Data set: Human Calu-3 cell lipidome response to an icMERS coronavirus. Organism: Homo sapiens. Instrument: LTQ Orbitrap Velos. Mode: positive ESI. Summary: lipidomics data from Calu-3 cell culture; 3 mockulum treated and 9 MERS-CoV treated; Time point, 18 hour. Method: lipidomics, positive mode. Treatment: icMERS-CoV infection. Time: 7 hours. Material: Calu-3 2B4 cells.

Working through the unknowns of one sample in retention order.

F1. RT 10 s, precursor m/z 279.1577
99.039, 119; 149.023, 1000 C8H5O3+; 175.125, 132; 183.853, 119; 199.826, 128; 239.213, 135
Identity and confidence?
Ion C16H23O4+, likely [M+H]+ of C16H22O4; structure open. Class: Benzene and substituted derivatives.
Ranked candidates for C16H22O4 [M+H]+: 0.23 Diisobutyl phthalate, CC(C)COC(=O)c1ccccc1C(=O)OCC(C)C | 0.07 Octyl hydrogen phthalate, CCCCCCCCOC(=O)c1ccccc1C(=O)O | 0.05 Dibutyl phthalate, CCCCOC(=O)c1ccccc1C(=O)OCCCC | 0.65 none of these

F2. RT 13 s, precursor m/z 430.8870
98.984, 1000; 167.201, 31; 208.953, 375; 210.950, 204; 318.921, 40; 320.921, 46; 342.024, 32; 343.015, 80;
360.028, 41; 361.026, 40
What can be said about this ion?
Reads as inorganic or metal-containing ion.

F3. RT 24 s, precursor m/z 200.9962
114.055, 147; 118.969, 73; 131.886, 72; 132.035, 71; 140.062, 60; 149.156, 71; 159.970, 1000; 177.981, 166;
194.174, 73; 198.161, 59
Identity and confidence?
Reads as inorganic or metal-containing ion.

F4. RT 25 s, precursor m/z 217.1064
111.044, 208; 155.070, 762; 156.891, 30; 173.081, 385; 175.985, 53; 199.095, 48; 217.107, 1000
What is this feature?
Tentative formulas, best first: C10H17O5+ (72% of fragment height). If right, neutral C10H16O5, [M+H]+. If C10H17O5+: assigned ions: 173.081 C8H13O4+, 155.070 C8H11O3+, 111.044 C6H7O2+. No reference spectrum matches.

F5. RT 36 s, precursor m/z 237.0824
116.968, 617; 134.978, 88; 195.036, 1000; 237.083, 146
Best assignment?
Probably not a sample metabolite as such: calcium adduct ion, CaC8H21O3S+.

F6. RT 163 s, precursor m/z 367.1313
90.055, 77 C3H8NO2+; 160.043, 1000 C6H10NO2S+; 176.071, 71 C10H10NO2+; 200.038, 75 C8H10NO3S+; 208.097, 86 C11H14NO3+; 217.064, 516; 220.043, 193 C11H10NO2S+; 234.059, 99 C12H12NO2S+;
317.096, 69 C16H17N2O3S+; 335.106, 332 C16H19N2O4S+
Identity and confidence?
Likely COC(=O)C(NC(=O)Cc1ccccc1)C1NC(C(=O)O)C(C)(C)S1 (C17H22N2O5S, [M+H]+). Class: Carboxylic acids and derivatives.
Ranked candidates for C17H22N2O5S [M+H]+: 0.72 COC(=O)C(NC(=O)Cc1ccccc1)C1NC(C(=O)O)C(C)(C)S1 | 0.28 none of these

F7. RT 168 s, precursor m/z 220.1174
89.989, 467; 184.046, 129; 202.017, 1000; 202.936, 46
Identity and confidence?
Ion formula C9H18NO5+; adduct and structure open. A better scan would help confirm this. Much of the strong signal is not assigned to this ion.

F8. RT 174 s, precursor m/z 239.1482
133.086, 1000 C6H13O3+; 151.096, 85 C6H15O4+; 177.112, 117 C8H17O4+; 195.123, 77 C8H19O5+; 239.149, 241 C10H23O6+ (precursor)
Best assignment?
Tentatively pentaethylene glycol, OCCOCCOCCOCCOCCO (C10H22O6, [M+H]+). Class: Organooxygen compounds.
Ranked candidates for C10H22O6 [M+H]+: 0.68 pentaethylene glycol, OCCOCCOCCOCCOCCO | 0.32 none of these

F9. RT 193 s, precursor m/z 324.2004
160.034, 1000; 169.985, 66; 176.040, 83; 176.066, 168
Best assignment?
Ion formula C14H30NO7+; adduct and structure open. Another ion of the same compound would help confirm this.

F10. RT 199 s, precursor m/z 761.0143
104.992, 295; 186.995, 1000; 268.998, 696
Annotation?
Probably not a sample metabolite as such: salt cluster ion, C18H27O18Na10+.

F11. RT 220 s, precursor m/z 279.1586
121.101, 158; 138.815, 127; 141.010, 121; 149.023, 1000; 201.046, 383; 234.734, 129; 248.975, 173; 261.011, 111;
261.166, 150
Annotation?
Tentative composition C16H23O4+. A better scan would help confirm this.

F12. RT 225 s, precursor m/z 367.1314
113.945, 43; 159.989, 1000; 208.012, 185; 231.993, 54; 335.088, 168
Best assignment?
Ion formula C17H23N2O5S+; adduct and structure open. A better scan would help confirm this. Much of the strong signal is not assigned to this ion.

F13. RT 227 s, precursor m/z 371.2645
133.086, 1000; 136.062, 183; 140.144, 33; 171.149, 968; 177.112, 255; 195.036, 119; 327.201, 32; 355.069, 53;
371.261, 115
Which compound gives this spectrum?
By mass alone: 171.149 C9H19N2O+, 136.062 C5H6N5+, 133.086 C6H13O3+. Often a marker: 136.062 (protonated adenine), 133.086 (polyethylene glycol unit); isomers are possible. No confident formula. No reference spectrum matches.

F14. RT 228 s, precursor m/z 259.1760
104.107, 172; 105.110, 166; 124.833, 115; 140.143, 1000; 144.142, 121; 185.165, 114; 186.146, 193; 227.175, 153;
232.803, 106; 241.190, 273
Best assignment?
By mass alone: 140.143 C9H18N+, 104.107 C5H14NO+. Often a marker: 104.107 (choline); isomers are possible. No confident formula. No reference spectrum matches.

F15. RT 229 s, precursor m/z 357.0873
181.074, 246 C10H10N2Na+; 182.025, 712 C6H9NNaO2S+; 198.052, 1000 C10H9NNaO2+; 228.008, 141 C10H7NNaO2S+; 239.079, 168 C12H12N2NaO2+; 253.131, 62 C14H18N2NaO+; 262.025, 114; 285.103, 62 C14H18N2NaOS+;
313.098, 125 C15H18N2NaO2S+; 357.090, 181 C16H18N2NaO4S+ (precursor)
What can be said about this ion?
Likely Penicillin G, CC1(C)SC2C(NC(=O)Cc3ccccc3)C(=O)N2C1C(=O)O or a close isomer (C16H18N2O4S, [M+Na]+). Class: Peptidomimetics.
Ranked candidates for C16H18N2O4S [M+Na]+: 0.89 Penicillin G, CC1(C)SC2C(NC(=O)Cc3ccccc3)C(=O)N2C1C(=O)O | 0.11 none of these

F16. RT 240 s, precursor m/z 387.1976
123.042, 82 C5H8NaO2+; 137.057, 79 C6H10NaO2+; 181.083, 269 C8H14NaO3+; 183.063, 252 C7H12NaO4+; 195.099, 353 C9H16NaO3+; 253.141, 89 C12H22NaO4+; 255.120, 320 C11H20NaO5+; 255.157, 63 C12H24NaO4+;
313.162, 304 C14H26NaO6+; 387.199, 1000 C17H32NaO8+ (precursor)
Which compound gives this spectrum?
Ion C17H32NaO8+, likely [M+Na]+ of C17H32O8; structure open.

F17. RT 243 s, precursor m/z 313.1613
123.042, 69 C5H8NaO2+; 137.057, 24 C6H10NaO2+; 138.065, 52; 181.083, 580 C8H14NaO3+; 183.063, 206 C7H12NaO4+; 195.099, 91 C9H16NaO3+; 239.125, 71 C11H20NaO4+; 255.120, 82 C11H20NaO5+;
283.115, 17; 313.162, 1000 C14H26NaO6+ (precursor)
What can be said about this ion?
Ion C14H26NaO6+, likely [M+Na]+ of C14H26O6; structure open.

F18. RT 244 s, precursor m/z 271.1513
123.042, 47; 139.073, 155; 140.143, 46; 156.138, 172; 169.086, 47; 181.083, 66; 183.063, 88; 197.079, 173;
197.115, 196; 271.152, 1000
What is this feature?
By mass alone: 140.143 C9H18N+. No confident formula. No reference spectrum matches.

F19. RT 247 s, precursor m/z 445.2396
137.057, 88 C6H10NaO2+; 181.083, 365 C8H14NaO3+; 183.062, 145 C7H12NaO4+; 195.099, 504 C9H16NaO3+; 239.125, 192 C11H20NaO4+; 253.141, 530 C12H22NaO4+; 311.183, 163 C15H28NaO5+; 313.162, 317 C14H26NaO6+;
371.204, 390 C17H32NaO7+; 445.240, 1000 C20H38NaO9+ (precursor)
What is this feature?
Tentative composition C20H38NaO9+.

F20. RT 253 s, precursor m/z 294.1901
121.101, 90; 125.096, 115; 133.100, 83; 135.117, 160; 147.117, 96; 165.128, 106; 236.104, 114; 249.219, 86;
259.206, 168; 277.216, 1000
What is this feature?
Tentative composition C13H28NO6+. Another ion of the same compound would help confirm this.

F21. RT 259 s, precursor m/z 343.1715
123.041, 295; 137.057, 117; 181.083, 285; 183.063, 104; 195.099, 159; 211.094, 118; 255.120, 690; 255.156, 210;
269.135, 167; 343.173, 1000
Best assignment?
Tentative formulas, best first: C15H28NaO7+ (98% of fragment height). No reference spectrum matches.

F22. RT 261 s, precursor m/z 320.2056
97.064, 325 C6H9O+; 99.044, 183 C5H7O2+; 99.080, 229 C6H11O+; 113.060, 1000 C6H9O2+; 127.076, 212 C7H11O2+; 128.954, 244; 191.040, 203; 195.042, 242;
214.005, 173; 264.050, 251
What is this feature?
Ion C15H30NO6+, likely [M+NH4]+ of C15H26O6; structure open. A better scan would help confirm this.
Ranked candidates for C15H26O6 [M+NH4]+: 0.19 CC1(C)OCC(C2OC(C)(C)OC2C2COC(C)(C)O2)O1 | 0.81 none of these

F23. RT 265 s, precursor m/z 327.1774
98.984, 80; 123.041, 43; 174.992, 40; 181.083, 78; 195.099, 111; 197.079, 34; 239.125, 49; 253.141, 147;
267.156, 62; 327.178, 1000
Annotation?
Neutral losses: C2H4O2 to 267.156. Tentative formulas, best first: C15H28NaO6+ (92% of fragment height). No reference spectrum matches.

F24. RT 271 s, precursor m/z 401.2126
123.042, 182 C5H8NaO2+; 181.083, 600 C8H14NaO3+; 195.099, 530 C9H16NaO3+; 239.125, 312 C11H20NaO4+; 253.141, 281 C12H22NaO4+; 269.136, 159 C12H22NaO5+; 313.162, 637 C14H26NaO6+; 313.197, 228 C15H30NaO5+;
327.178, 249 C15H28NaO6+; 401.215, 1000 C18H34NaO8+ (precursor)
What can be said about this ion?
Tentative composition C18H34NaO8+.

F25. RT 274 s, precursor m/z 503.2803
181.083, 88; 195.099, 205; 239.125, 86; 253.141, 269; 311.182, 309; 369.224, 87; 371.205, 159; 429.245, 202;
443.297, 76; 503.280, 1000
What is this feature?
Tentative formulas, best first: C23H44NaO10+ (97% of fragment height). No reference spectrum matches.

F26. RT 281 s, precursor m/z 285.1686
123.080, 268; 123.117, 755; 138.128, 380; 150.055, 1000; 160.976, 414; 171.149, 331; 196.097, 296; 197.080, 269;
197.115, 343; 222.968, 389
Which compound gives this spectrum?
Tentative composition C15H25O5+. A better scan would help confirm this.

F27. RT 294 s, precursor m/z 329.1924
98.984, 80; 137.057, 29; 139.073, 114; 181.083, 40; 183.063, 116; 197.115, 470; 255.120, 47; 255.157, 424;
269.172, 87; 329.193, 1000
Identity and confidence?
Neutral losses: C2H4O2 to 269.172. Tentative formulas, best first: C15H30NaO6+ (92% of fragment height). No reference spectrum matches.

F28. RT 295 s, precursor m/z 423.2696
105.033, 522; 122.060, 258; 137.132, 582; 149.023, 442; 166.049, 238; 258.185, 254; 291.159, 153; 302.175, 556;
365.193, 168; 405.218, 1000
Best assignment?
By mass alone: 137.132 C10H17+, 122.060 C7H8NO+. No confident formula. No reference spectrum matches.

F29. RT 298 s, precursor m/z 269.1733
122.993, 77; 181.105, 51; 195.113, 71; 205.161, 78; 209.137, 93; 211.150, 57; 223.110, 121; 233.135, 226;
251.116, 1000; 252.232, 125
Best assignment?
Ion formula C15H25O4+; adduct and structure open. A better scan would help confirm this. Much of the strong signal is not assigned to this ion.

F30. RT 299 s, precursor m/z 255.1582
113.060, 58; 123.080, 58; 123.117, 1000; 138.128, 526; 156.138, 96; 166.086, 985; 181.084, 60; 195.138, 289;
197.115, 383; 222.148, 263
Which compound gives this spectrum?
Tentative composition C14H23O4+.
